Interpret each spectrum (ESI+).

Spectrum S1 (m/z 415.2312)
(86.0964 6) / (95.0861 6) [C7H11+] / (103.0388 7) [C4H7O3+] / (109.1013 8) [C8H13+] / (133.1009 8) [C10H13+] / (147.1169 6) [C11H15+] / (154.0850 5) / (156.1017 6)
(174.1118 16) / (175.1481 16) [C13H19+] / (189.1632 24) [C14H21+] / (198.0757 39) / (199.1480 18) [C15H19+] / (217.1576 48) [C15H21O+] / (235.1688 100) [C15H23O2+] / (236.1713 7)
(246.9106 5) / (399.1160 6)
-> Ion C21H35O8+, likely [M+H]+ of C21H34O8; structure open. Retention time: 7.7 min.

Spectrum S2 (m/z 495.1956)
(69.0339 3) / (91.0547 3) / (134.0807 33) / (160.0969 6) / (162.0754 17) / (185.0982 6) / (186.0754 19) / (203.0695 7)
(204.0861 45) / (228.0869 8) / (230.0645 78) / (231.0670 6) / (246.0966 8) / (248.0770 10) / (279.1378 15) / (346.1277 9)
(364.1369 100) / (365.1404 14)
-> Small ions: 160.0969 C7H14NO3+, 134.0807 C5H12NO3+. No formula scored well. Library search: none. Retention time: 7.8 min.

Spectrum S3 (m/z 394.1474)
(60.0450 22) [C2H6NO+] / (69.0340 25) [C4H5O+] / (83.0496 21) [C5H7O+] / (91.0544 19) [C7H7+] / (99.0443 11) [C5H7O2+] / (110.0599 15) [C6H8NO+] / (111.0439 26) [C6H7O2+] / (129.0543 54) [C6H9O3+]
(146.0804 23) [C6H12NO3+] / (161.0594 11) [C10H9O2+] / (164.0913 38) [C6H14NO4+] / (174.0756 100) [C7H12NO4+] / (192.0858 28) [C7H14NO5+] / (216.0859 18) [C9H14NO5+] / (234.0974 11) [C9H16NO6+] / (242.0650 15) [C10H12NO6+]
(260.0757 65) [C10H14NO7+] / (394.1485 20) [C19H24NO8+ precursor]
-> Best ion formula, uncertain: C19H24NO8+. Retention time: 7.8 min.

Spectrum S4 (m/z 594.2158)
(69.0340 11) [C4H5O+] / (111.0440 3) / (137.0597 3) / (146.0813 3) / (164.0702 5) [C9H10NO2+] / (164.0914 11) [C6H14NO4+] / (174.0751 13) [C7H12NO4+] / (181.0490 49) [C9H9O4+]
(215.0694 25) [C13H11O3+] / (233.0803 29) [C13H13O4+] / (310.1279 3) / (328.1371 100) / (329.1413 8) / (330.1160 23) / (378.1537 7) [C19H24NO7+] / (396.1640 64) [C19H26NO8+]
(397.1677 3) / (414.1741 14) [C19H28NO9+]
-> Best ion formula, uncertain: C28H36NO13+. Retention time: 7.8 min.

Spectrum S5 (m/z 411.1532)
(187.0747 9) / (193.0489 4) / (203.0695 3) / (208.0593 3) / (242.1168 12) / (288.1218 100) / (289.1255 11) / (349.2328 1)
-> Formula candidates: C14H27N4O8S+ 0.12. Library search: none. Retention time: 7.8 min.

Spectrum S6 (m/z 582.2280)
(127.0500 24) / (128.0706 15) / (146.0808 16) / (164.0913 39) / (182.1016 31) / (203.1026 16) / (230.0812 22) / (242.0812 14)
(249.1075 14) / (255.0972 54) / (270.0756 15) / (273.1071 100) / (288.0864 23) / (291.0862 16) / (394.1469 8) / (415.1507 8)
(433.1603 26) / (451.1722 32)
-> Small ions: 146.0808 C6H12NO3+, 128.0706 C6H10NO2+, 127.0500 C5H7N2O2+. Formula candidates: C26H36N3O12+ 0.12. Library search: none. Retention time: 7.8 min.

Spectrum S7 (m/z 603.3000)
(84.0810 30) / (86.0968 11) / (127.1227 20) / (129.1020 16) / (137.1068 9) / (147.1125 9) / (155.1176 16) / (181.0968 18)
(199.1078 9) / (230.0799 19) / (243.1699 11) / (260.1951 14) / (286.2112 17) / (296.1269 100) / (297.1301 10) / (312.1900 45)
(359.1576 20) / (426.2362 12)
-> Small ions: 147.1125 C6H15N2O2+, 137.1068 C8H13N2+, 127.1227 C7H15N2+, 86.0968 C5H12N+, 84.0810 C5H10N+. No formula scored well. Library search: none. Retention time: 7.8 min.

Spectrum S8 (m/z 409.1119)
(69.0340 10) [C4H5O+] / (84.0812 5) / (85.0287 100) [C4H5O2+] / (86.0319 3) / (87.0079 9) [C3H3O3+] / (97.0285 18) [C5H5O2+] / (115.0391 20) [C5H7O3+] / (151.0390 4)
(168.1018 11) / (191.0697 26) [C11H11O3+] / (201.0392 12) [C8H9O6+] / (217.0484 16) [C12H9O4+] / (219.0494 22) [C8H11O7+] / (233.0796 25) [C13H13O4+] / (257.0830 3) / (277.0709 19) [C14H13O6+]
(301.0708 9) [C16H13O6+] / (363.1523 3)
-> Ion C19H21O10+, likely [M+H]+ of C19H20O10; structure open. Retention time: 7.7 min.

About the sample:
Listed for the study as a whole: Bacteria, Fungi
Acquired on: Q Exactive Plus
Sample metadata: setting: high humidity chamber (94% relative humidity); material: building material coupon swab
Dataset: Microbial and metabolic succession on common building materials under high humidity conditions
Keywords: metabolomics, built environment
